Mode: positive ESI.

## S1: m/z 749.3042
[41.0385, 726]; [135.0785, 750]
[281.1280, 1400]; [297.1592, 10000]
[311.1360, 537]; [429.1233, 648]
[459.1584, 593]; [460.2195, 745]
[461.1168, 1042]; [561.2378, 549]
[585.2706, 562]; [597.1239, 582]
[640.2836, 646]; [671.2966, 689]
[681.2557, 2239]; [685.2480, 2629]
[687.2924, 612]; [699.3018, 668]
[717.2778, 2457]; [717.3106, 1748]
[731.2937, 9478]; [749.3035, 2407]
Ion formula probably C38H45N4O12+. Estimated probability 0.54. Observed at 3.2 min.
Peaks: 749.3035 C38H45N4O12+ (precursor) | 731.2937 C38H43N4O11+ loss of H2O | 717.2778 C37H41N4O11+ loss of CH4O | 685.2480 C36H37N4O10+ loss of C2H8O2 | 681.2557 C37H37N4O9+ loss of CH8O3 | 640.2836 C33H42N3O10+ loss of C5H3NO2 | 459.1584 C19H27N2O11+ | 429.1233 C16H21N4O10+ | 297.1592 C18H21N2O2+ | 281.1280 C17H17N2O2+ | 41.0385 C3H5+
Possible structures for C38H44N4O12 [M+H]+ (probability): COC(=O)CCc1c(C)c2cc3[nH]c(cc4nc(cc5nc(cc1[nH]2)C(O)(CCC(=O)OC)C5(C)O)C(=O)C4(C)CC(=O)OC)C(=O)C3(C)CC(=O)OC 20% | COC(=O)CCC1=C(C)C2=NC1C=C1N=C(C=C3NC(=CC4=NC(=C2)C(=O)C4(C)CC(=O)OC)C(=O)C3(C)CC(=O)OC)C(C)(O)C1(O)CCC(=O)OC 7% | something else 73%

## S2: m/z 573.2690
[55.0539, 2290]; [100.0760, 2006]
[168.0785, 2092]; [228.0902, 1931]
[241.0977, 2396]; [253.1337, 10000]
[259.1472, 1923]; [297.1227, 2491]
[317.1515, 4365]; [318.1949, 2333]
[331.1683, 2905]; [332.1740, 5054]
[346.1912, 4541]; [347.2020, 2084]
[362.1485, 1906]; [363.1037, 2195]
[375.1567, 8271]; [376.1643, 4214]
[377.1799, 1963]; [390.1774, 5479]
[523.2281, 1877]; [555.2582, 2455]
C32H37N4O6+; most likely C32H36N4O6 as [M+H]+. No structure assigned. A better scan would help confirm this. Estimated probability 0.72. Observed at 2.5 min.
Peaks: 555.2582 C32H35N4O5+ loss of H2O | 377.1799 C18H25N4O5+ loss of C14H12O | 376.1643 C22H22N3O3+ loss of C10H15NO3 | 362.1485 C21H20N3O3+ | 347.2020 C24H27O2+ | 346.1912 C22H24N3O+ | 332.1740 C21H22N3O+ | 331.1683 C23H23O2+ | 318.1949 C21H24N3+ | 317.1515 C22H21O2+ | 297.1227 C17H17N2O3+ | 259.1472 C20H19+ | 253.1337 C16H17N2O+ | 241.0977 C14H13N2O2+ | 228.0902 C13H12N2O2+• | 168.0785 C9H12O3+• | 100.0760 C5H10NO+ | 55.0539 C4H7+

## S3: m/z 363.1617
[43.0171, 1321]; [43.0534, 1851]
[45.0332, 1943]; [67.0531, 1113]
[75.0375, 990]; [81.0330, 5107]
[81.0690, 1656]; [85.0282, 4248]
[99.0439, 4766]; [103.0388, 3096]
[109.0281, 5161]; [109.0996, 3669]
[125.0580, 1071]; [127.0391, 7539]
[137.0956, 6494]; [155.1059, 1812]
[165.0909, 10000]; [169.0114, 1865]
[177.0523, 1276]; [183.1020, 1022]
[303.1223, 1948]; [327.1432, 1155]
C16H27O9+; most likely C16H26O9 as [M+H]+. No structure assigned. A better scan would help confirm this. Estimated probability 0.72. Observed at 1.4 min.
Peaks: 327.1432 C16H23O7+ loss of 2 H2O | 183.1020 C10H15O3+ loss of C6H12O6 | 169.0114 C7H5O5+ loss of C9H22O4 | 165.0909 C10H13O2+ loss of C6H14O7 | 155.1059 C9H15O2+ | 137.0956 C9H13O+ | 127.0391 C6H7O3+ | 109.0996 C8H13+ | 109.0281 C6H5O2+ | 103.0388 C4H7O3+ | 99.0439 C5H7O2+ | 85.0282 C4H5O2+ | 81.0690 C6H9+ | 81.0330 C5H5O+ | 67.0531 C5H7+ | 45.0332 C2H5O+ | 43.0534 C3H7+ | 43.0171 C2H3O+

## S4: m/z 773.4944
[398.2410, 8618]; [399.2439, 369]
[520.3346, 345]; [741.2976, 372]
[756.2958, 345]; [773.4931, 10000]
[2M+Na]+ of C21H33N3O3, probably CC(C)(C)C(=O)Nc1cc(NC(=O)C(C)(C)C)cc(NC(=O)C(C)(C)C)c1. Likely class: Benzene and substituted derivatives. Another ion of the same compound would help confirm this. Estimated probability 0.70. Observed at 2.3 min.

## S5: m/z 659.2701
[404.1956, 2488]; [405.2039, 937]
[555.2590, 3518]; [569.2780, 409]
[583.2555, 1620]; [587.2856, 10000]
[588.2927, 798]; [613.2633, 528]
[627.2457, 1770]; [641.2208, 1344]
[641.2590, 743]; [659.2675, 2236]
C35H39N4O9+; most likely C35H38N4O9 as [M+H]+. No structure assigned. Likely class: Tetrapyrroles and derivatives. Estimated probability 0.82. Observed at 3.3 min.
Peaks: 659.2675 C35H39N4O9+ (precursor) | 641.2590 C35H37N4O8+ loss of H2O | 627.2457 C34H35N4O8+ loss of CH4O | 613.2633 C34H37N4O7+ loss of CH2O2 | 587.2856 C33H39N4O6+ loss of C2O3 | 583.2555 C33H35N4O6+ loss of C2H4O3 | 569.2780 C33H37N4O5+ loss of C2H2O4 | 404.1956 C24H26N3O3+
Possible structures for C35H38N4O9 [M+H]+ (probability): COC(=O)C1C(=O)c2c([nH]c(Cc3[nH]c(C=O)c(C)c3CCO)c2C)C1=C1N=C(C=C2NC(=O)C(C3CO3)=C2C)C(C)C1CCC(=O)O (in silico) 7% | CCC1=C(C)C(=CC2=NC(=C3CC(=O)c4c3[nH]c(Cc3[nH]c(C=O)c(C)c3CCOC(=O)C(=O)O)c4C)C(CCC(=O)O)C2C)NC1=O (in silico) 3% | something else 90%

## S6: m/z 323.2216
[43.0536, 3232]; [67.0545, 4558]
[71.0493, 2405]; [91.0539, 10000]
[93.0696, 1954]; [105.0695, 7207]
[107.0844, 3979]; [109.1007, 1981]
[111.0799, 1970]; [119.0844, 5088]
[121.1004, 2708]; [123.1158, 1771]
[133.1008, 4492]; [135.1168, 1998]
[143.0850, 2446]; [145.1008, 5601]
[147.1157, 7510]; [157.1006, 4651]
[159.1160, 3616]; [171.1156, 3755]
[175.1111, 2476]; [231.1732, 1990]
A weak lead: MG 16:4, C19H30O4, [M+H]+. Estimated probability 0.68. Observed at 1.9 min.
Peaks: 231.1732 C16H23O+ loss of C3H8O3 | 175.1111 C12H15O+ loss of C7H16O3 | 171.1156 C13H15+ loss of C6H16O4 | 159.1160 C12H15+ loss of C7H16O4 | 157.1006 C12H13+ loss of C7H18O4 | 147.1157 C11H15+ loss of C8H16O4 | 145.1008 C11H13+ loss of C8H18O4 | 143.0850 C11H11+ loss of C8H20O4 | 135.1168 C10H15+ loss of C9H16O4 | 133.1008 C10H13+ loss of C9H18O4 | 123.1158 C9H15+ | 121.1004 C9H13+ | 119.0844 C9H11+ | 111.0799 C7H11O+ | 109.1007 C8H13+ | 107.0844 C8H11+ | 105.0695 C8H9+ | 93.0696 C7H9+ | 91.0539 C7H7+ | 71.0493 C4H7O+ | 67.0545 C5H7+ | 43.0536 C3H7+

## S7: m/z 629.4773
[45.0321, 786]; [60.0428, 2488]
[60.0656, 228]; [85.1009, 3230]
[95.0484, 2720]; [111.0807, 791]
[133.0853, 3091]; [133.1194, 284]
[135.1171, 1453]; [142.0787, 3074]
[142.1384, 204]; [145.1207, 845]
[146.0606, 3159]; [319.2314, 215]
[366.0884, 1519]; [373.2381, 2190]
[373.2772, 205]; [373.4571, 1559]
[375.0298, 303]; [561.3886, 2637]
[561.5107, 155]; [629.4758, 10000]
Fragments with one fitting formula: 135.1171 C10H15+, 111.0807 C7H11O+, 85.1009 C6H13+. Observed at 6.8 min.

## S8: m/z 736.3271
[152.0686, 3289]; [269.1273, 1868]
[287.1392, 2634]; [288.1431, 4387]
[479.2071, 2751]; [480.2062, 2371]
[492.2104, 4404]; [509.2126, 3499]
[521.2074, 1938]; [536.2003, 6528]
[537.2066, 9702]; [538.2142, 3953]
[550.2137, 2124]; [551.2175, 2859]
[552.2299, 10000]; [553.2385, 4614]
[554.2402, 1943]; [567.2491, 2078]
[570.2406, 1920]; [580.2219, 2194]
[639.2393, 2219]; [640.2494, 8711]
Candidate ion formulas, none certain: C47H46NO7+, score 0.11. Observed at 3.0 min.

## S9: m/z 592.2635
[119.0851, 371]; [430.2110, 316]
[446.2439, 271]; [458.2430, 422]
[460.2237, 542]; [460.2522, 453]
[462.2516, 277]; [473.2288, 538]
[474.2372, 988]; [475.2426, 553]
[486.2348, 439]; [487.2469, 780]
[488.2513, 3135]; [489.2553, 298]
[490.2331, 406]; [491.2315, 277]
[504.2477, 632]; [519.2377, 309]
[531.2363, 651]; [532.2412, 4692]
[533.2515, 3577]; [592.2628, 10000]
Mass differences fit C2H4O2 to 532.2412. Fragments with one fitting formula: 119.0851 C9H11+. Observed at 4.9 min.

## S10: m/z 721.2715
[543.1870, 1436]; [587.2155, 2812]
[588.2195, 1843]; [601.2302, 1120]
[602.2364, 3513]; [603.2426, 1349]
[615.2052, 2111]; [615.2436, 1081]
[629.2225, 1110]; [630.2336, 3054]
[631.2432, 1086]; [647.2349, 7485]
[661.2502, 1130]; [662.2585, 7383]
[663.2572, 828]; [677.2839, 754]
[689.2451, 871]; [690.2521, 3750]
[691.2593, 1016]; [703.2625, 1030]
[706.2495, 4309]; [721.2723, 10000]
Candidate ion formulas, none certain: C36H41N4O12+, score 0.12. Mass differences fit H2O to 703.2625, CH2O to 691.2593, CH4O to 689.2451, C2H4O2 to 661.2502. Observed at 1.7 min.

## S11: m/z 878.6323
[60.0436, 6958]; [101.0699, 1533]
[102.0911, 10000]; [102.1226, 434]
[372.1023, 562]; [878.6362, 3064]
Fragments with one fitting formula: 101.0699 C4H9N2O+, 60.0436 C2H6NO+. Observed at 6.7 min.

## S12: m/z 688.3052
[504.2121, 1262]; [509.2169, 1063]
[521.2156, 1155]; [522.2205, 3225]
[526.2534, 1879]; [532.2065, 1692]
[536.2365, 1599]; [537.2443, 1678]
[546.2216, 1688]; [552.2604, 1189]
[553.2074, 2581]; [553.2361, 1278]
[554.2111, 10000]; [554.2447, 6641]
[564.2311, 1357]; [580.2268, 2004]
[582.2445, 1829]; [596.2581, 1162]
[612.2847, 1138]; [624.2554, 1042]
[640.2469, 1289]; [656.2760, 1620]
C37H43N4O9+; most likely C37H42N4O9 as [M+H]+. No structure assigned. What was isolated is the M+1 isotope of that ion. Estimated probability 0.71. Observed at 4.6 min.

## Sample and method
Organism: Thapsia garganica
Preparation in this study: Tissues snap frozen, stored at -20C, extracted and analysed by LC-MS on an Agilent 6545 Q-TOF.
Study: Thapsia Chemical Defense
MassIVE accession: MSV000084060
